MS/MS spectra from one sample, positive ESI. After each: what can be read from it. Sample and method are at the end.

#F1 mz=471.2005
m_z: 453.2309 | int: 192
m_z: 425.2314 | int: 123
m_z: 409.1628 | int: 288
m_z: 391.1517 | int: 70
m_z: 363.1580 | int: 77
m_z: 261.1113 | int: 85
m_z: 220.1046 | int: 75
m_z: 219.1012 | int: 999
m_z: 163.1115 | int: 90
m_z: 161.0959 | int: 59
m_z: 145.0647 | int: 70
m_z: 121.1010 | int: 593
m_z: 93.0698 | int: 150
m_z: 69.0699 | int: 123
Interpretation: C26H31O8+; most likely C26H30O8 as [M+H]+. No structure assigned. Elutes at 351 s.
Annotated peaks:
- 69.0699 C5H9+
- 93.0698 C7H9+
- 121.1010 C9H13+
- 145.0647 C10H9O+
- 161.0959 C11H13O+
- 163.1115 C11H15O+
- 219.1012 C13H15O3+
- 261.1113 C15H17O4+
- 363.1580 C23H23O4+
- 409.1628 C24H25O6+ (C2H6O2 lost)

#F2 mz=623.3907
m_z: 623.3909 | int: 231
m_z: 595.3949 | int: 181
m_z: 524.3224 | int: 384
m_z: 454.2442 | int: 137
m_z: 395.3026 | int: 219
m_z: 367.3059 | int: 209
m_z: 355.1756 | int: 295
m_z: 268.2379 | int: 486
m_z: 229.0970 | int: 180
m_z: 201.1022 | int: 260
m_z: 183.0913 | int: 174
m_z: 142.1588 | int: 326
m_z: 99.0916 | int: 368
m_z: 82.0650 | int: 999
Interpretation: Mass differences fit CO to 595.3949. By mass alone: 142.1588 C9H20N+, 99.0916 C5H11N2+, 82.0650 C5H8N+. Ranked ion formulas (unconfirmed): C34H51N6O5+ 0.14. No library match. Elutes at 351 s.

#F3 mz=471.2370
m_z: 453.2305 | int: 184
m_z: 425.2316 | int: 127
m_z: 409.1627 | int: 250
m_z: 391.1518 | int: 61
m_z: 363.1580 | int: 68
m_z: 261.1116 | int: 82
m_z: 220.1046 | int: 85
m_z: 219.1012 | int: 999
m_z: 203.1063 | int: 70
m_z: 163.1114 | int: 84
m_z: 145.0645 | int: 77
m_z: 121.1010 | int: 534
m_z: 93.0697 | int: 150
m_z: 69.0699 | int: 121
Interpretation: C27H35O7+; most likely C27H34O7 as [M+H]+. No structure assigned. Elutes at 351 s.
Annotated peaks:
- 69.0699 C5H9+
- 93.0697 C7H9+
- 121.1010 C9H13+
- 145.0645 C10H9O+
- 163.1114 C11H15O+
- 203.1063 C13H15O2+
- 219.1012 C13H15O3+
- 261.1116 C15H17O4+
- 409.1627 C24H25O6+ (C3H10O lost)
- 425.2316 C26H33O5+ (CH2O2 lost)

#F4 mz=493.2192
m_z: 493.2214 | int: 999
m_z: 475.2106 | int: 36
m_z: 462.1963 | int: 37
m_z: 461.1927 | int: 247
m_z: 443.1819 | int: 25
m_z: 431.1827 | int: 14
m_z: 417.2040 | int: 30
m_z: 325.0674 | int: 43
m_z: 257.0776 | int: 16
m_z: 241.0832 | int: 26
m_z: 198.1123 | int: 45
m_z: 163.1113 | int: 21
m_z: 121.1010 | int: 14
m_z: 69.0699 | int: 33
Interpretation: Tentative composition C27H34NaO7+. Elutes at 351 s.
Annotated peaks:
- 69.0699 C5H9+
- 121.1010 C9H13+
- 163.1113 C11H15O+
- 241.0832 C13H14NaO3+
- 257.0776 C13H14NaO4+
- 325.0674 C16H14NaO6+
- 431.1827 C25H28NaO5+ (C2H6O2 lost)
- 461.1927 C26H30NaO6+ (CH4O lost)
- 493.2214 C27H34NaO7+ precursor

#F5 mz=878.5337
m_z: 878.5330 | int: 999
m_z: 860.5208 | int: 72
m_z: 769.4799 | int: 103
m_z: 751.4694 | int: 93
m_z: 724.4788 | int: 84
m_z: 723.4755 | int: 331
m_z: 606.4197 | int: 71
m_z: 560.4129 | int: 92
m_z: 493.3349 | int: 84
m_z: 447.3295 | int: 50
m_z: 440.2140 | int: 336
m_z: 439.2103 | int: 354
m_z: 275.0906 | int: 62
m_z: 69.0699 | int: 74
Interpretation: By mass alone: 69.0699 C5H9+. No confident formula. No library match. Elutes at 352 s.

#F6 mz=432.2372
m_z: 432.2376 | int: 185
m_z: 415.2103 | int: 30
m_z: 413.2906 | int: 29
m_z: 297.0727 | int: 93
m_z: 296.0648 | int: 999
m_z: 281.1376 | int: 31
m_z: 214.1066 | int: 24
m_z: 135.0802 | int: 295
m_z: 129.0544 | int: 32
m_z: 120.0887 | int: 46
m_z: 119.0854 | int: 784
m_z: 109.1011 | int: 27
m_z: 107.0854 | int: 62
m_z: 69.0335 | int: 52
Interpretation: Composition C24H34NO6+; not identified further. A better scan would help confirm this. Elutes at 353 s.
Annotated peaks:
- 69.0335 C4H5O+
- 107.0854 C8H11+
- 119.0854 C9H11+
- 135.0802 C9H11O+
- 432.2376 C24H34NO6+ precursor

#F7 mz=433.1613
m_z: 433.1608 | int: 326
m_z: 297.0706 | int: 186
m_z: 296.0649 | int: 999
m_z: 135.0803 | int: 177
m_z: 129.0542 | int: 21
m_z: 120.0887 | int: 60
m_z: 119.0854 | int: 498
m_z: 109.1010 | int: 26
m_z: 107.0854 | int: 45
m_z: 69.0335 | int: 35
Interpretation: Tentative composition C24H26NaO6+. This ion alone may not settle the call. Elutes at 353 s.
Annotated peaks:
- 107.0854 C8H11+
- 119.0854 C9H11+
- 135.0803 C9H11O+
- 296.0649 C15H13NaO5+•
- 433.1608 C24H26NaO6+ precursor

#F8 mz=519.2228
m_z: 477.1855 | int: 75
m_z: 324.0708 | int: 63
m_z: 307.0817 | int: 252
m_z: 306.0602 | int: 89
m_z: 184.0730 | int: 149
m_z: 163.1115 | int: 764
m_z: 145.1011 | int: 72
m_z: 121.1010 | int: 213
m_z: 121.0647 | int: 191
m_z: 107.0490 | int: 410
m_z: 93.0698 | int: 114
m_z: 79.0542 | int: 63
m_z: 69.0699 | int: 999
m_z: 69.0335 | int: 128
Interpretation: By mass alone: 163.1115 C11H15O+, 145.1011 C11H13+, 121.1010 C9H13+, 121.0647 C8H9O+, 107.0490 C7H7O+, 93.0698 C7H9+, 79.0542 C6H7+, 69.0699 C5H9+, 69.0335 C4H5O+. Ranked ion formulas (unconfirmed): C28H31N4O6+ 0.17. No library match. Elutes at 355 s.

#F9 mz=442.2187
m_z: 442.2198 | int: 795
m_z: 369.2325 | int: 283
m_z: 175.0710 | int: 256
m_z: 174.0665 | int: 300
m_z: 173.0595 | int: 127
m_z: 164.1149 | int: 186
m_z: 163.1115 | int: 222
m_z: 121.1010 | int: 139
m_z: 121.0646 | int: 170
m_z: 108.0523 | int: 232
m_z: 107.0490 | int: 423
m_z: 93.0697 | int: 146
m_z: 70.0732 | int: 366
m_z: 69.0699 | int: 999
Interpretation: By mass alone: 163.1115 C11H15O+, 121.1010 C9H13+, 121.0646 C8H9O+, 107.0490 C7H7O+, 93.0697 C7H9+, 69.0699 C5H9+. No confident formula. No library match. Elutes at 355 s.

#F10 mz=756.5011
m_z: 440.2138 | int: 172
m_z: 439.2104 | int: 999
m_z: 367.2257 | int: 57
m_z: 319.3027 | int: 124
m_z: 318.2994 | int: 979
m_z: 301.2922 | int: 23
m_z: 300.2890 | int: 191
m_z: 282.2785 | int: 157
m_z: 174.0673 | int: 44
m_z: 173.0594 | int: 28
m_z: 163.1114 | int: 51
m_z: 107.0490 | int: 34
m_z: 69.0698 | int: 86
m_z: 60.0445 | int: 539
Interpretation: By mass alone: 163.1114 C11H15O+, 69.0698 C5H9+, 60.0445 C2H6NO+. No confident formula. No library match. Elutes at 355 s.

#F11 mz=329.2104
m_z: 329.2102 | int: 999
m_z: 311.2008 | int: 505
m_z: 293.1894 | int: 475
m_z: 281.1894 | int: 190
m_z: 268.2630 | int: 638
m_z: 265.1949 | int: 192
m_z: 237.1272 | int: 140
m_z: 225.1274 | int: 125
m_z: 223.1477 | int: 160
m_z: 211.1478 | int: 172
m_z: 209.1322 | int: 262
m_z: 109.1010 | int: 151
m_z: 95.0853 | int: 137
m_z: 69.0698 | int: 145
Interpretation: Composition C21H29O3+; not identified further. Elutes at 355 s.
Annotated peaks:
- 69.0698 C5H9+
- 95.0853 C7H11+
- 109.1010 C8H13+
- 209.1322 C16H17+
- 211.1478 C16H19+
- 223.1477 C17H19+
- 225.1274 C16H17O+
- 265.1949 C20H25+ (CH2O2 + H2O lost)
- 281.1894 C20H25O+ (CH4O2 lost)
- 293.1894 C21H25O+ (2 H2O lost)
- 311.2008 C21H27O2+ (H2O lost)
- 329.2102 C21H29O3+ precursor

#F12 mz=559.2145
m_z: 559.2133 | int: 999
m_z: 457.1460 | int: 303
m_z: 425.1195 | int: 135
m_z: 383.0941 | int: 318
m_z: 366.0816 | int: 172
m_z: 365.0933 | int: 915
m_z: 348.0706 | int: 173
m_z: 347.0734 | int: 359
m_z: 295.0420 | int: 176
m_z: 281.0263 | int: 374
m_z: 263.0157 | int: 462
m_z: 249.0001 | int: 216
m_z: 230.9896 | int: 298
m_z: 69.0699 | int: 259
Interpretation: By mass alone: 69.0699 C5H9+. No confident formula. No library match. Elutes at 356 s.

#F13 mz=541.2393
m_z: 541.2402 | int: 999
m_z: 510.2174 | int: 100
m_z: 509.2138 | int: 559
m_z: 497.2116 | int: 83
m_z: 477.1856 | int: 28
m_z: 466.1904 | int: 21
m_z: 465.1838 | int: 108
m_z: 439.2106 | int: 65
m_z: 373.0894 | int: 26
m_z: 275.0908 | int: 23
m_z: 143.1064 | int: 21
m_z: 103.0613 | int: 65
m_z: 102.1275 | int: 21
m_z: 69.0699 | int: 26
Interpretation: C28H38NaO9+; most likely C28H38O9 as [M+Na]+. No structure assigned. Elutes at 356 s.
Annotated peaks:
- 69.0699 C5H9+
- 275.0908 C15H15O5+
- 373.0894 C17H18NaO8+
- 439.2106 C26H31O6+
- 509.2138 C27H34NaO8+ (CH4O lost)
- 541.2402 C28H38NaO9+ precursor
Chance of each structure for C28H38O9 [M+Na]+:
- COC(=O)CC1=C(C)C2CC3(C)C(=O)OC4OC(C)C(=O)C(C(=O)OC)(C43)C2(C)CC=C1C(C)(C)OC, p=0.18
- none of these, p=0.82

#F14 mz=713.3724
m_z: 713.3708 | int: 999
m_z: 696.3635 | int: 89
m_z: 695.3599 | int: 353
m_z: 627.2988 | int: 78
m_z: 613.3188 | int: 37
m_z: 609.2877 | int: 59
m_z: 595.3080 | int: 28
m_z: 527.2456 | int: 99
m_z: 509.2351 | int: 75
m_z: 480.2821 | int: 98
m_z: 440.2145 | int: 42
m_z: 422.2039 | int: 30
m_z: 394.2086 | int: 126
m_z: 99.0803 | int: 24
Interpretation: C35H54N4NaO10+; most likely C35H54N4O10 as [M+Na]+. No structure assigned. This ion alone may not settle the call. Elutes at 356 s.
Annotated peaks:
- 99.0803 C6H11O+
- 394.2086 C21H29N3NaO3+
- 422.2039 C22H29N3NaO4+
- 440.2145 C22H31N3NaO5+
- 480.2821 C26H39N3NaO4+
- 527.2456 C25H36N4NaO7+
- 595.3080 C30H44N4NaO7+
- 609.2877 C30H42N4NaO8+
- 613.3188 C30H46N4NaO8+
- 627.2988 C30H44N4NaO9+ (C5H10O lost)
- 695.3599 C35H52N4NaO9+ (H2O lost)
- 713.3708 C35H54N4NaO10+ precursor

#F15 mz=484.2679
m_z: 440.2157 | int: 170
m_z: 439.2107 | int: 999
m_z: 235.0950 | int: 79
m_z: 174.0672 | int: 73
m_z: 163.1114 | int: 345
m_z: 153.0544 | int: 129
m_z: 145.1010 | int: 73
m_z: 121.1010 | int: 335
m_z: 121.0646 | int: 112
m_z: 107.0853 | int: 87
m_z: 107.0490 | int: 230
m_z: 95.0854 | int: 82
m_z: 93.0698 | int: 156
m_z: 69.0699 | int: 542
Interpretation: Mass differences fit C2H7N to 439.2107. Ranked ion formulas (unconfirmed): C28H38NO6+ 0.55. Under C28H38NO6+: main product ions: 439.2107 C26H31O6+, 163.1114 C11H15O+, 153.0544 C8H9O3+, 145.1010 C11H13+, 121.1010 C9H13+, 121.0646 C8H9O+, 107.0853 C8H11+, 107.0490 C7H7O+, 95.0854 C7H11+, 93.0698 C7H9+, 69.0699 C5H9+. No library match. Elutes at 357 s.

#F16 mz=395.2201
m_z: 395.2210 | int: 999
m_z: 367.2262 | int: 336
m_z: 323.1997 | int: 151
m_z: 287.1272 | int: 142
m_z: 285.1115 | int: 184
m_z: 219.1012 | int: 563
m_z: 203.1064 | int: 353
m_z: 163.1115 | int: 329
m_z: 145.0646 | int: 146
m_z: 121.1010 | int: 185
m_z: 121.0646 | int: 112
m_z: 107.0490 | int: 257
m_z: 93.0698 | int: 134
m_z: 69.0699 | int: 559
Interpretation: Tentative composition C25H31O4+. A better scan would help confirm this. Elutes at 357 s.
Annotated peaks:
- 69.0699 C5H9+
- 93.0698 C7H9+
- 107.0490 C7H7O+
- 121.0646 C8H9O+
- 121.1010 C9H13+
- 145.0646 C10H9O+
- 163.1115 C11H15O+
- 203.1064 C13H15O2+
- 219.1012 C13H15O3+
- 285.1115 C17H17O4+
- 287.1272 C17H19O4+
- 323.1997 C22H27O2+ (C3H4O2 lost)
- 367.2262 C24H31O3+ (CO lost)
- 395.2210 C25H31O4+ precursor

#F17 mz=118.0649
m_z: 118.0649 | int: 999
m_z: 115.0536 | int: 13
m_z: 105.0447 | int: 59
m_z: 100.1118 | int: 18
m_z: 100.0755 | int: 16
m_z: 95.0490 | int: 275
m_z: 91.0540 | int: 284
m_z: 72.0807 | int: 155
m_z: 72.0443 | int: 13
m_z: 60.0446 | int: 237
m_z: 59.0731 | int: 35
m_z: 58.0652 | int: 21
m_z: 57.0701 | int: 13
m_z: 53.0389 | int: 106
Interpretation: Tentative composition C8H8N+. Elutes at 357 s.

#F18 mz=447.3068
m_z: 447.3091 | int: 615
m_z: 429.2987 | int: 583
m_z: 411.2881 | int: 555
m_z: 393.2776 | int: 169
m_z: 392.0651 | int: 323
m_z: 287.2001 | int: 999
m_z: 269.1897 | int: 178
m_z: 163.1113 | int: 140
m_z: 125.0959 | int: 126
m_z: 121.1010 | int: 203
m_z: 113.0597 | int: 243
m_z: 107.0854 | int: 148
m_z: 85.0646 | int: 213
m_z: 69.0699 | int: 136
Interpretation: By mass alone: 163.1113 C11H15O+, 125.0959 C8H13O+, 121.1010 C9H13+, 113.0597 C6H9O2+, 107.0854 C8H11+, 85.0646 C5H9O+, 69.0699 C5H9+. No confident formula. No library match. Elutes at 358 s.

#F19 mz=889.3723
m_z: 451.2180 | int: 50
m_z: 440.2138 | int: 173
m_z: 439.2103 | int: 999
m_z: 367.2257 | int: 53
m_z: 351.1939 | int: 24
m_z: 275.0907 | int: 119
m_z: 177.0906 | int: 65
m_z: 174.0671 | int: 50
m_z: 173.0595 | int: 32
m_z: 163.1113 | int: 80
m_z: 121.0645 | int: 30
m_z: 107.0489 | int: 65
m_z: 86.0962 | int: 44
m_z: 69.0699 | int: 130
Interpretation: By mass alone: 163.1113 C11H15O+, 107.0489 C7H7O+, 69.0699 C5H9+. No confident formula. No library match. Elutes at 359 s.

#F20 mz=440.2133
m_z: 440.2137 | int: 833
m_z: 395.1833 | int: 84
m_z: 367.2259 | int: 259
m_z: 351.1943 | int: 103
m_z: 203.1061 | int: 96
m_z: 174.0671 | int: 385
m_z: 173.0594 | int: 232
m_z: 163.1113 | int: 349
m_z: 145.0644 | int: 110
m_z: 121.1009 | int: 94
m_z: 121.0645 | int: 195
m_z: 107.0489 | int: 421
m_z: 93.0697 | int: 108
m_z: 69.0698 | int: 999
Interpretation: By mass alone: 163.1113 C11H15O+, 121.1009 C9H13+, 121.0645 C8H9O+, 107.0489 C7H7O+, 93.0697 C7H9+, 69.0698 C5H9+. No confident formula. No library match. Elutes at 361 s.

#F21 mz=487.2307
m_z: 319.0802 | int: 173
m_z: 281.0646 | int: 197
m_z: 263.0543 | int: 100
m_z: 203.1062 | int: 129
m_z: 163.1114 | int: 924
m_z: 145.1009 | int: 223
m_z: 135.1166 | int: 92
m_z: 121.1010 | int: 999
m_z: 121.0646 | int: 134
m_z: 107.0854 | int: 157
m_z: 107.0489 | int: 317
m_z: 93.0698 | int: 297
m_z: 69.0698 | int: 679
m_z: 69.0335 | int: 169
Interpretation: C27H35O8+; most likely C27H34O8 as [M+H]+. No structure assigned. Elutes at 365 s.
Annotated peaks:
- 69.0335 C4H5O+
- 69.0698 C5H9+
- 93.0698 C7H9+
- 107.0489 C7H7O+
- 107.0854 C8H11+
- 121.0646 C8H9O+
- 121.1010 C9H13+
- 135.1166 C10H15+
- 145.1009 C11H13+
- 163.1114 C11H15O+
- 203.1062 C13H15O2+
- 263.0543 C13H11O6+
- 281.0646 C13H13O7+
- 319.0802 C16H15O7+

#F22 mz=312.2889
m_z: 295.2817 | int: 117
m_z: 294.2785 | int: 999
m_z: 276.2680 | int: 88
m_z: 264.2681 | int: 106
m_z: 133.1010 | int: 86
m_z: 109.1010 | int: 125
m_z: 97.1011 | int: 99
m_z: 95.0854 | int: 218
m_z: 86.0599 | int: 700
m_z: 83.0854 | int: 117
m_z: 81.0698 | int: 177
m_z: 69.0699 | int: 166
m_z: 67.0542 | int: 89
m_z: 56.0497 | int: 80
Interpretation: A weak lead: SPB 19:2;O2, C19H37NO2, [M+H]+. Elutes at 365 s.
Annotated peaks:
- 56.0497 C3H6N+
- 67.0542 C5H7+
- 69.0699 C5H9+
- 81.0698 C6H9+
- 83.0854 C6H11+
- 86.0599 C4H8NO+
- 95.0854 C7H11+
- 97.1011 C7H13+
- 109.1010 C8H13+
- 133.1010 C10H13+
- 264.2681 C18H34N+ (CH4O2 lost)
- 276.2680 C19H34N+ (2 H2O lost)
- 294.2785 C19H36NO+ (H2O lost)

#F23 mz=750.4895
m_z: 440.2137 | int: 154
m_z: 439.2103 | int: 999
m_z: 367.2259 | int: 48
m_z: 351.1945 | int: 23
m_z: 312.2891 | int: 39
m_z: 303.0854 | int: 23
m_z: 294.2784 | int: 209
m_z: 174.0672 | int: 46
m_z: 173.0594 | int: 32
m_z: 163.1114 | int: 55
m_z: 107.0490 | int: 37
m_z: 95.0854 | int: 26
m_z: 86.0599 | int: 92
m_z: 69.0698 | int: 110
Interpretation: By mass alone: 163.1114 C11H15O+, 86.0599 C4H8NO+, 69.0698 C5H9+. Ranked ion formulas (unconfirmed): C43H69NNaO8+ 0.10. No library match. Elutes at 365 s.

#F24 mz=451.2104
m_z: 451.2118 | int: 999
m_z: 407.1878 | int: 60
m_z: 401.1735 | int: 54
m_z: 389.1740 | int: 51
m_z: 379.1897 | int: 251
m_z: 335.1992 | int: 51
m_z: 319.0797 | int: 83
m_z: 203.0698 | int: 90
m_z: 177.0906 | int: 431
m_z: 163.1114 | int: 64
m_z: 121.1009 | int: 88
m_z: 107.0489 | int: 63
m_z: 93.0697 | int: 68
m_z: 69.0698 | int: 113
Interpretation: Probably not a sample metabolite as such: calcium adduct ion, CaC18H38N3O5Cl+. Elutes at 366 s.

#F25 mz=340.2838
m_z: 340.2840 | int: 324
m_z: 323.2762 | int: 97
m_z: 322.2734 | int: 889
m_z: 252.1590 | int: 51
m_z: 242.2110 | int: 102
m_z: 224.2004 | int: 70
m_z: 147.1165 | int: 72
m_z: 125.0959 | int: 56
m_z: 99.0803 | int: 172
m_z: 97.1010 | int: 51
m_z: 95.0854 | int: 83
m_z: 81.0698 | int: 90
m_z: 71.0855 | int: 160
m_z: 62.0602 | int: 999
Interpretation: C20H38NO3+; most likely C20H37NO3 as [M+H]+. No structure assigned. Class: Organonitrogen compounds. Elutes at 367 s.
Annotated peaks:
- 62.0602 C2H8NO+
- 71.0855 C5H11+
- 81.0698 C6H9+
- 95.0854 C7H11+
- 97.1010 C7H13+
- 99.0803 C6H11O+
- 125.0959 C8H13O+
- 147.1165 C11H15+
- 224.2004 C14H26NO+
- 242.2110 C14H28NO2+ (C6H10O lost)
- 322.2734 C20H36NO2+ (H2O lost)
- 340.2840 C20H38NO3+ precursor

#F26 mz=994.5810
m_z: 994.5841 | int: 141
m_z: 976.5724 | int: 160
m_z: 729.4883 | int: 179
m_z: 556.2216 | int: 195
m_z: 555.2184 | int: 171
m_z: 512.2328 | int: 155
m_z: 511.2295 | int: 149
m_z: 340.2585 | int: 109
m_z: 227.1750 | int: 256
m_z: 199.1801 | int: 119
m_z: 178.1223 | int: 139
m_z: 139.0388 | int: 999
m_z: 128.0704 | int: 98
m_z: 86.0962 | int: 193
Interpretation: Mass differences fit H2O to 976.5724. By mass alone: 139.0388 C7H7O3+, 128.0704 C6H10NO2+, 86.0962 C5H12N+. Commonly read as 86.0962 (leucine or isoleucine immonium), though other structures fit. No confident formula. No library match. Elutes at 367 s.

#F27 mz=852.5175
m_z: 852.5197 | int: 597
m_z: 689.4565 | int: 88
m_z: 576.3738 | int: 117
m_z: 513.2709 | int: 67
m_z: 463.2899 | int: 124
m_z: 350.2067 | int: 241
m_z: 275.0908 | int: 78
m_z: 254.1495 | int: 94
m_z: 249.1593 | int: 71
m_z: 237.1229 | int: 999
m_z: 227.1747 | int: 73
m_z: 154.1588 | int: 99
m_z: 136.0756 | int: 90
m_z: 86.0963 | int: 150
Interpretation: By mass alone: 154.1588 C10H20N+, 136.0756 C8H10NO+, 86.0963 C5H12N+. No confident formula. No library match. Elutes at 367 s.

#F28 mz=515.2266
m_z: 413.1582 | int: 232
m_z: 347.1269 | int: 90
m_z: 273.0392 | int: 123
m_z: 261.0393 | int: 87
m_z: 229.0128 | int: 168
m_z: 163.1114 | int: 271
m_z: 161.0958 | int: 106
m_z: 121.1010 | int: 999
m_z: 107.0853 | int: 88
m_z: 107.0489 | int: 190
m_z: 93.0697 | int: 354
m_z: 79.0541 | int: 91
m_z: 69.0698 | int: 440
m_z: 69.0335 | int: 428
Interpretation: Tentative composition C28H35O9+. Elutes at 368 s.
Annotated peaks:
- 69.0335 C4H5O+
- 69.0698 C5H9+
- 79.0541 C6H7+
- 93.0697 C7H9+
- 107.0489 C7H7O+
- 107.0853 C8H11+
- 121.1010 C9H13+
- 161.0958 C11H13O+
- 163.1114 C11H15O+
- 261.0393 C13H9O6+
- 273.0392 C14H9O6+
- 413.1582 C23H25O7+

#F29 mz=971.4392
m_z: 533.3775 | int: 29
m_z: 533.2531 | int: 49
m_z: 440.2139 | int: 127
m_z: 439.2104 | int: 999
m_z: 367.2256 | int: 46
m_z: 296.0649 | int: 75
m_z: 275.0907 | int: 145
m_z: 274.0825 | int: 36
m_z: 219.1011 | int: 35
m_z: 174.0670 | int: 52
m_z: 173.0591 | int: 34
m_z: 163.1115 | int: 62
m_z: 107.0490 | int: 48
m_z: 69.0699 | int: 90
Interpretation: By mass alone: 163.1115 C11H15O+, 69.0699 C5H9+. No confident formula. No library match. Elutes at 369 s.

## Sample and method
Species: Alternaria
MS platform: Q Exactive
Preparation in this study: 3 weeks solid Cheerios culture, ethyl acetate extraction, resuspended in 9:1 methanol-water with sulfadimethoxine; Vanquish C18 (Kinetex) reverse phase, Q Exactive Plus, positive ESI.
Extract: ethyl acetate
Method: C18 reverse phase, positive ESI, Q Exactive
Material: fungal culture extract
Time: 3 weeks
Project: Chemical and Genetic Fungal Diversity
Tags: LCMS, ALTERNARIA
Repository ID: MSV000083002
